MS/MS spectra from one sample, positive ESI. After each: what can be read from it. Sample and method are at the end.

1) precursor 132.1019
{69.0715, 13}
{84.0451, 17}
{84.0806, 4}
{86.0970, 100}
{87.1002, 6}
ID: [M+H]+ of C6H13NO2; a weak lead is Leucine, CC(C)CC(N)C(=O)O or something close to it. Elutes at 21 s.
Possible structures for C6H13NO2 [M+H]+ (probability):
- Leucine, CC(C)CC(N)C(=O)O 0.63
- Isoleucine, CCC(C)C(N)C(=O)O 0.05
- none of these 0.32
Annotated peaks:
- m/z 84.0451 C4H6NO+ (C2H8O lost)
- m/z 84.0806 C5H10N+ (CH4O2 lost)
- m/z 86.0970 C5H12N+ (CH2O2 lost)

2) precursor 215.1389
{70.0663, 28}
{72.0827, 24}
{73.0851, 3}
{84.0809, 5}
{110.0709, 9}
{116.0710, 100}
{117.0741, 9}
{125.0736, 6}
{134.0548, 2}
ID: C10H19N2O3+; most likely C10H18N2O3 as [M+H]+. No structure assigned. Class: Carboxylic acids and derivatives. This scan alone may not settle the call. Elutes at 26 s.
Annotated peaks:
- m/z 84.0809 C5H10N+ (C5H9NO3 lost)
- m/z 116.0710 C5H10NO2+ (C5H9NO lost)

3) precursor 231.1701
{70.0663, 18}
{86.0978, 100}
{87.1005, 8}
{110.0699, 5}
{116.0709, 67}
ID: C11H23N2O3+; most likely C11H22N2O3 as [M+H]+. No structure assigned. Elutes at 48 s.

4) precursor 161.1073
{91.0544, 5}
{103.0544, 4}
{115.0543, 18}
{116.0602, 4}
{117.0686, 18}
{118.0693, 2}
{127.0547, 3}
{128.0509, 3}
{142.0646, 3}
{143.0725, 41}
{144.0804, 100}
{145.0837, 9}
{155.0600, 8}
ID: Likely Tryptamine, NCCc1c[nH]c2ccccc12 (C10H12N2, [M+H]+). Elutes at 73 s.
Possible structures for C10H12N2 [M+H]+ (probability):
- Tryptamine, NCCc1c[nH]c2ccccc12 0.83
- none of these 0.17
Annotated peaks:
- m/z 91.0544 C7H7+ (C3H6N2 lost)
- m/z 103.0544 C8H7+ (C2H6N2 lost)
- m/z 115.0543 C9H7+ (CH6N2 lost)
- m/z 143.0725 C10H9N+•
- m/z 144.0804 C10H10N+ (NH3 lost)

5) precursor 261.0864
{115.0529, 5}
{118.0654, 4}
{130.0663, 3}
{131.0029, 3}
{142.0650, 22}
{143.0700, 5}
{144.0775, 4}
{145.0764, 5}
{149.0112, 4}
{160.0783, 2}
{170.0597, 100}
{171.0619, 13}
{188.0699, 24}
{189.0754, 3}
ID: [M+H]+ of C13H12N2O4; best candidate, uncertain: O=C(O)C1Cc2c([nH]c3ccccc23)C(C(=O)O)N1. Elutes at 106 s.
Possible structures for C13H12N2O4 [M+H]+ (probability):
- O=C(O)C1Cc2c([nH]c3ccccc23)C(C(=O)O)N1 0.59
- none of these 0.41
Annotated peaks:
- m/z 142.0650 C10H8N+ (C3H5NO4 lost)
- m/z 145.0764 C9H9N2+ (C4H4O4 lost)
- m/z 170.0597 C11H8NO+ (C2H5NO3 lost)
- m/z 188.0699 C11H10NO2+ (C2H3NO2 lost)

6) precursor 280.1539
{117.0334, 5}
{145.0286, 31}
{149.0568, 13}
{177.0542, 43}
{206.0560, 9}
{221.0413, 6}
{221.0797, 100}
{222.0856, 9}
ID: The ion is C15H22NO4+. This scan alone may not settle the call. Elutes at 169 s.

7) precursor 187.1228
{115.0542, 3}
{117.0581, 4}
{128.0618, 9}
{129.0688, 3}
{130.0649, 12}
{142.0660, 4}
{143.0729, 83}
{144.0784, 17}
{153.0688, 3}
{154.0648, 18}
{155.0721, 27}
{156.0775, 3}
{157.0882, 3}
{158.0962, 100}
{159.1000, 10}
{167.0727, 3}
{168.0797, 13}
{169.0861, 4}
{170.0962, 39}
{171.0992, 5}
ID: [M+H]+ of C12H14N2; best candidate, uncertain: Tetrahydroharman, CC1NCCc2c1[nH]c1ccccc21. Elutes at 177 s.
Possible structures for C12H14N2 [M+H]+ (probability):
- Tetrahydroharman, CC1NCCc2c1[nH]c1ccccc21 0.63
- 1-methyl-2,3,4,5-tetrahydro-1H-pyrido[4,3-b]indole, CC1NCCc2[nH]c3ccccc3c21 0.06
- none of these 0.31
Annotated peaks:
- m/z 130.0649 C9H8N+ (C3H7N lost)
- m/z 142.0660 C10H8N+ (C2H7N lost)
- m/z 143.0729 C10H9N+•
- m/z 155.0721 C11H9N+•
- m/z 158.0962 C11H12N+ (CH3N lost)
- m/z 170.0962 C12H12N+ (NH3 lost)

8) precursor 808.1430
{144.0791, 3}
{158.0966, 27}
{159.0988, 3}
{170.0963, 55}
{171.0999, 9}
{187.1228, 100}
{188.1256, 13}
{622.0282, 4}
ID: Fragments with one fitting formula: 170.0963 C12H12N+, 158.0966 C11H12N+. No formula scored well. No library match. Elutes at 178 s.

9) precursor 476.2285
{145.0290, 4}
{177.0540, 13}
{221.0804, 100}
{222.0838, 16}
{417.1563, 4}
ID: Tentative composition C25H34NO8+. Elutes at 201 s.
Annotated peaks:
- m/z 145.0290 C9H5O2+
- m/z 177.0540 C10H9O3+
- m/z 221.0804 C12H13O4+

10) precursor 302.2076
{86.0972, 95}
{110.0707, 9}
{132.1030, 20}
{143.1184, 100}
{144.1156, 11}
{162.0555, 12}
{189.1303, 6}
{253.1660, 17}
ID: Tentative composition C14H28N3O4+. Elutes at 207 s.
Annotated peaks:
- m/z 86.0972 C5H12N+
- m/z 110.0707 C5H8N3+ (C9H20O4 lost)
- m/z 143.1184 C7H15N2O+ (C7H13NO3 lost)
- m/z 162.0555 C9H8NO2+ (C5H20N2O2 lost)

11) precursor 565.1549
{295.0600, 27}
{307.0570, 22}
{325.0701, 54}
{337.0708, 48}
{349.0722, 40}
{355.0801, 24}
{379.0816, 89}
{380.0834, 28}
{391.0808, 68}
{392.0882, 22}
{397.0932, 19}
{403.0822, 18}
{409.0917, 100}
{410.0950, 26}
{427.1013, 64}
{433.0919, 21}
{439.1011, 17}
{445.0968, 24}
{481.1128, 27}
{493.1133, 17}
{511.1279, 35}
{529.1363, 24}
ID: The ion is C26H29O14+. Elutes at 211 s.

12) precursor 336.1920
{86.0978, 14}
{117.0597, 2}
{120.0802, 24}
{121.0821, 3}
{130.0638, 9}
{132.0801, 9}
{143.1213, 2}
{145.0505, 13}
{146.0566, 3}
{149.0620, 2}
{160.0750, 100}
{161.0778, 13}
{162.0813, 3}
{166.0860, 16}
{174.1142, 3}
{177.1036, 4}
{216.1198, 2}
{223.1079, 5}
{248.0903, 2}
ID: [M+H]+ of C17H25N3O4; a weak lead is Gly-Leu-Phe, CC(C)CC(NC(=O)CN)C(=O)NC(Cc1ccccc1)C(=O)O or something close to it. This scan alone may not settle the call. Elutes at 216 s.
Possible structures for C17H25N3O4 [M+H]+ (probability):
- Gly-Leu-Phe, CC(C)CC(NC(=O)CN)C(=O)NC(Cc1ccccc1)C(=O)O 0.26
- Gly-Ile-Phe, CCC(C)C(NC(=O)CN)C(=O)NC(Cc1ccccc1)C(=O)O 0.03
- none of these 0.71
Annotated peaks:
- m/z 120.0802 C8H10N+
- m/z 132.0801 C9H10N+
- m/z 145.0505 C6H9O4+ (C11H17N3 lost)
- m/z 160.0750 C10H10NO+ (C7H16N2O3 lost)
- m/z 166.0860 C9H12NO2+ (C8H14N2O2 lost)
- m/z 223.1079 C11H15N2O3+ (C6H11NO lost)

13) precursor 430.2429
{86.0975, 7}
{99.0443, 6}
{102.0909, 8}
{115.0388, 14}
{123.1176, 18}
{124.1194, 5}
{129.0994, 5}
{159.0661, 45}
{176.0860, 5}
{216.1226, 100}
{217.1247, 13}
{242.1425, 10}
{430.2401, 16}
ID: Likely COC(=O)CCC(=O)OCCN1C(C)(C)CC(OC(=O)CCC(=O)OC)CC1(C)C (C21H35NO8, [M+H]+). Elutes at 234 s.
Possible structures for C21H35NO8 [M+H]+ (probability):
- COC(=O)CCC(=O)OCCN1C(C)(C)CC(OC(=O)CCC(=O)OC)CC1(C)C 0.78
- none of these 0.22
Annotated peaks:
- m/z 99.0443 C5H7O2+
- m/z 102.0909 C5H12NO+
- m/z 115.0388 C5H7O3+ from *C(=O)CCC(=O)OC
- m/z 123.1176 C9H15+
- m/z 159.0661 C7H11O4+ from *CCOC(=O)CCC(=O)OC
- m/z 216.1226 C10H18NO4+
- m/z 430.2401 precursor

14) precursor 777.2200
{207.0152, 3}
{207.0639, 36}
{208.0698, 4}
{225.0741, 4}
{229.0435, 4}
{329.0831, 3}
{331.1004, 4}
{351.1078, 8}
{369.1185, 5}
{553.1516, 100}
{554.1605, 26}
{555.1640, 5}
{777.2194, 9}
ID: [M+Na]+ of C34H42O19; a weak lead is COc1cc(C=CC(=O)OC2OC(COC3OC(CO)C(O)C(O)C3O)C(OC(=O)C=Cc3cc(OC)c(O)c(OC)c3)C(O)C2O)cc(OC)c1O or something close to it. Elutes at 251 s.
Possible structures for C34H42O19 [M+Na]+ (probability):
- 1,2-Disinapoylgentiobiose, COc1cc(C=CC(=O)OC2OC(COC3OC(CO)C(O)C(O)C3O)C(O)C(O)C2OC(=O)C=Cc2cc(OC)c(O)c(OC)c2)cc(OC)c1O 0.21
- Sibiricose A4, COc1cc(C=CC(=O)OC2C(CO)OC(OC3(CO)OC(CO)C(O)C3OC(=O)C=Cc3cc(OC)c(O)c(OC)c3)C(O)C2O)cc(OC)c1O 0.07
- COc1cc(C=CC(=O)OCC2OC(OCC3OC(OC(=O)C=Cc4cc(OC)c(O)c(OC)c4)C(O)C(O)C3O)C(O)C(O)C2O)cc(OC)c1O 0.06
- COc1cc(C=CC(=O)OC2OC(COC3OC(CO)C(O)C(O)C3O)C(OC(=O)C=Cc3cc(OC)c(O)c(OC)c3)C(O)C2O)cc(OC)c1O 0.04
- 3',6-Disinapoylsucrose, COc1cc(C=CC(=O)OCC2OC(OC3(CO)OC(CO)C(O)C3OC(=O)C=Cc3cc(OC)c(O)c(OC)c3)C(O)C(O)C2O)cc(OC)c1O 0.04
- none of these 0.58
Annotated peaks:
- m/z 331.1004 C12H20NaO9+
- m/z 351.1078 C17H19O8+
- m/z 369.1185 C17H21O9+
- m/z 553.1516 C23H30NaO14+
- m/z 554.1605 C23H31NaO14+•
- m/z 777.2194 precursor

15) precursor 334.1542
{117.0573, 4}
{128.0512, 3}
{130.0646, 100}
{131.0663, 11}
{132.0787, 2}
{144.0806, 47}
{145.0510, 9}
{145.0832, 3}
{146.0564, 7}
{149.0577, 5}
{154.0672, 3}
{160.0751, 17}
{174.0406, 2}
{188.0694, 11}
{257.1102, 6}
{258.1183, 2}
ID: C20H20N3O2+; most likely C20H19N3O2 as [M+H]+. No structure assigned. Elutes at 254 s.
Possible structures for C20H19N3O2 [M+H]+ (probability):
- O=C(O)C(Cc1c[nH]c2ccccc12)NCc1c[nH]c2ccccc12 0.30
- CC1(OC(=O)C(N)Cc2c[nH]c3ccccc23)C=Nc2ccccc21 0.05
- none of these 0.65
Annotated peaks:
- m/z 130.0646 C9H8N+
- m/z 144.0806 C10H10N+ (C10H10N2O2 lost)
- m/z 160.0751 C10H10NO+ (C10H10N2O lost)

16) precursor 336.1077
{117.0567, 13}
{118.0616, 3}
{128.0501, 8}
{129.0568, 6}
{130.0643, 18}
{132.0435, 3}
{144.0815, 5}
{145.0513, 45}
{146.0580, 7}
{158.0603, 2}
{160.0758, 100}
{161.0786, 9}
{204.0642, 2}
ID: [M+H]+ of C16H17NO7; a weak lead is COn1cc(CC2(O)C(=O)OC3C(O)COC32O)c2ccccc21 or something close to it. Elutes at 255 s.
Possible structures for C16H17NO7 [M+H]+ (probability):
- COn1cc(CC2(O)C(=O)OC3C(O)COC32O)c2ccccc21 0.53
- none of these 0.47
Annotated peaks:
- m/z 117.0567 C8H7N+•
- m/z 128.0501 C9H6N+
- m/z 130.0643 C9H8N+
- m/z 144.0815 C10H10N+ (C6H8O7 lost)
- m/z 145.0513 C9H7NO+•
- m/z 160.0758 C10H10NO+ (C6H8O6 lost)

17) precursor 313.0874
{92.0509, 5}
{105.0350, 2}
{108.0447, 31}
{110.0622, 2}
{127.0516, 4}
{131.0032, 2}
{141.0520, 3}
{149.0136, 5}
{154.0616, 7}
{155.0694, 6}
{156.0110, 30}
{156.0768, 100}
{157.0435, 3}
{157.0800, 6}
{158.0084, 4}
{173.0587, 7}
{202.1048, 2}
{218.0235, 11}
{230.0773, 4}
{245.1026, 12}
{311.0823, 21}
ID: [M+H]+ of C12H14N4O4S; best candidate, uncertain: Sulfadimethoxine, COc1cc(NS(=O)(=O)c2ccc(N)cc2)nc(OC)n1. What was isolated is the M+2 isotope of that ion. Elutes at 259 s.

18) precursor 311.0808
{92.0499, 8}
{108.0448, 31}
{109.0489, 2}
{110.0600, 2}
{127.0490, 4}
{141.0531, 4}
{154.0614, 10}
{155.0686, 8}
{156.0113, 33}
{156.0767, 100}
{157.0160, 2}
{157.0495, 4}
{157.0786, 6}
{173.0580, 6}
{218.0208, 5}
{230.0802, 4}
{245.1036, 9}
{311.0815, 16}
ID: Likely Sulfadimethoxine, COc1cc(NS(=O)(=O)c2ccc(N)cc2)nc(OC)n1 (C12H14N4O4S, [M+H]+). Class: Benzene and substituted derivatives. Elutes at 260 s.
Possible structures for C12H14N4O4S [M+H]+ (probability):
- Sulfadimethoxine, COc1cc(NS(=O)(=O)c2ccc(N)cc2)nc(OC)n1 0.79
- sulphamoprine, COc1cc(OC)nc(NS(=O)(=O)c2ccc(N)cc2)n1 0.09
- Sulfadoxine, COc1ncnc(NS(=O)(=O)c2ccc(N)cc2)c1OC 0.05
- none of these 0.07
Annotated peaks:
- m/z 92.0499 C6H6N+ from *c1ccc(N)cc1
- m/z 108.0448 C6H6NO+
- m/z 154.0614 C6H8N3O2+ from *Nc1cc(OC)nc(OC)n1
- m/z 156.0113 C6H6NO2S+ from *S(=O)(=O)c1ccc(N)cc1
- m/z 156.0767 C6H10N3O2+ from *Nc1cc(OC)nc(OC)n1
- m/z 245.1036 C12H13N4O2+ (H2O2S lost)
- m/z 311.0815 precursor

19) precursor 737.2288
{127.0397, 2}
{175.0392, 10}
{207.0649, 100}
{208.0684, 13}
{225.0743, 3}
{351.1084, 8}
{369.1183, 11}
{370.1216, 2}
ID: C34H41O18+; most likely C34H42O19 as [M+H-H2O]+. No structure assigned. Class: Cinnamic acids and derivatives. Elutes at 267 s.
Possible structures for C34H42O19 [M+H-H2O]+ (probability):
- 1,2-Disinapoylgentiobiose, COc1cc(C=CC(=O)OC2OC(COC3OC(CO)C(O)C(O)C3O)C(O)C(O)C2OC(=O)C=Cc2cc(OC)c(O)c(OC)c2)cc(OC)c1O 0.06
- 3',6-Disinapoylsucrose, COc1cc(C=CC(=O)OCC2OC(OC3(CO)OC(CO)C(O)C3OC(=O)C=Cc3cc(OC)c(O)c(OC)c3)C(O)C(O)C2O)cc(OC)c1O 0.06
- COc1cc(C=CC(=O)OCC2OC(CO)(OC3OC(CO)C(O)C(OC(=O)C=Cc4cc(OC)c(O)c(OC)c4)C3O)C(O)C2O)cc(OC)c1O 0.03
- none of these 0.85
Annotated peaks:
- m/z 175.0392 C10H7O3+
- m/z 207.0649 C11H11O4+
- m/z 351.1084 C17H19O8+
- m/z 369.1183 C17H21O9+

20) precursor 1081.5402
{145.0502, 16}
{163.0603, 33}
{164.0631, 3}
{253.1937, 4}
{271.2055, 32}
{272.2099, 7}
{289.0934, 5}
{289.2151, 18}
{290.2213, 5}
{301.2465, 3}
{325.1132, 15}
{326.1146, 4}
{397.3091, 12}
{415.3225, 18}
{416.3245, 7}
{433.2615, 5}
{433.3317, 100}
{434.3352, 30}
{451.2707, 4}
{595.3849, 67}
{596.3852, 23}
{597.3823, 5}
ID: [M+H-H2O]+ of C51H86O25; a weak lead is CC(CCC1(O)OC2CC3C4CCC5CC(OC6OC(CO)C(OC7OC(CO)C(O)C(O)C7OC7OC(CO)C(O)C(O)C7O)C(O)C6O)C(O)CC5(C)C4CCC3(C)C2C1C)COC1OC(CO)C(O)C(O)C1O or something close to it. Elutes at 350 s.
Annotated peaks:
- m/z 145.0502 C6H9O4+
- m/z 163.0603 C6H11O5+
- m/z 271.2055 C19H27O+
- m/z 325.1132 C12H21O10+
- m/z 397.3091 C27H41O2+
- m/z 433.3317 C27H45O4+
- m/z 595.3849 C33H55O9+

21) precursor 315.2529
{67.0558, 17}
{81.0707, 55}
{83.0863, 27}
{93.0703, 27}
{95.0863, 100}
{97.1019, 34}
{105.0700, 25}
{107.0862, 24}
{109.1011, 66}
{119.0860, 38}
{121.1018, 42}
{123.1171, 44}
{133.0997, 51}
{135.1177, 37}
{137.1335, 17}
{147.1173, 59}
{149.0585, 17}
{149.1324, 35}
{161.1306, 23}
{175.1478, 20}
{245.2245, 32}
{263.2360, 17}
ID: C18H35O4+; most likely C18H34O4 as [M+H]+. No structure assigned. Elutes at 366 s.
Possible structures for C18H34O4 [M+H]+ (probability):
- 18-hydroxy-(9,10)-epoxy-octadecanoate, O=C(O)CCCCCCCC1OC1CCCCCCCCO 0.11
- none of these 0.89
Annotated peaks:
- m/z 81.0707 C6H9+
- m/z 83.0863 C6H11+
- m/z 93.0703 C7H9+
- m/z 95.0863 C7H11+
- m/z 97.1019 C7H13+
- m/z 105.0700 C8H9+
- m/z 107.0862 C8H11+
- m/z 109.1011 C8H13+
- m/z 119.0860 C9H11+ (C9H24O4 lost)
- m/z 121.1018 C9H13+ (C9H22O4 lost)
- m/z 123.1171 C9H15+ (C9H20O4 lost)
- m/z 135.1177 C10H15+ (C8H20O4 lost)
- m/z 137.1335 C10H17+ (C8H18O4 lost)
- m/z 147.1173 C11H15+ (C7H20O4 lost)
- m/z 149.1324 C11H17+ (C7H18O4 lost)

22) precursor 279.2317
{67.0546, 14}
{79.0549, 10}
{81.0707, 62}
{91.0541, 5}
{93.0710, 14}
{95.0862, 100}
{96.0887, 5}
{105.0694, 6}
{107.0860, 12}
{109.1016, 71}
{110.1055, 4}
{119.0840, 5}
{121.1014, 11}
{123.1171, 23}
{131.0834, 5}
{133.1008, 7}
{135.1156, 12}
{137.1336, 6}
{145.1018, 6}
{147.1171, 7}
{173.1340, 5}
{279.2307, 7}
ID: Likely the lipid FA 18:3 (C18H30O2, [M+H]+). Elutes at 413 s.
Annotated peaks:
- m/z 67.0546 C5H7+
- m/z 79.0549 C6H7+
- m/z 81.0707 C6H9+ (C12H22O2 lost)
- m/z 91.0541 C7H7+ (C11H24O2 lost)
- m/z 95.0862 C7H11+ (C11H20O2 lost)
- m/z 105.0694 C8H9+ (C10H22O2 lost)
- m/z 107.0860 C8H11+ (C10H20O2 lost)
- m/z 109.1016 C8H13+ (C10H18O2 lost)
- m/z 121.1014 C9H13+ (C9H18O2 lost)
- m/z 123.1171 C9H15+ (C9H16O2 lost)
- m/z 133.1008 C10H13+ (C8H18O2 lost)
- m/z 145.1018 C11H13+ (C7H18O2 lost)
- m/z 147.1171 C11H15+ (C7H16O2 lost)
- m/z 279.2307 precursor

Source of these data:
Source given for the study: food metagenome
Acquired on: maXis
Sample: method: C18 reverse phase UHPLC, ESI positive, Bruker maXis impact HD; material: Sauerkraut_cooked_NS_as_to_fat_added_in_cooking; food category: food_source_plant; setting: liquid; extract: ethanol-water (9:1)
Dataset: GFOP - Food - Beverage - Data set 1
MassIVE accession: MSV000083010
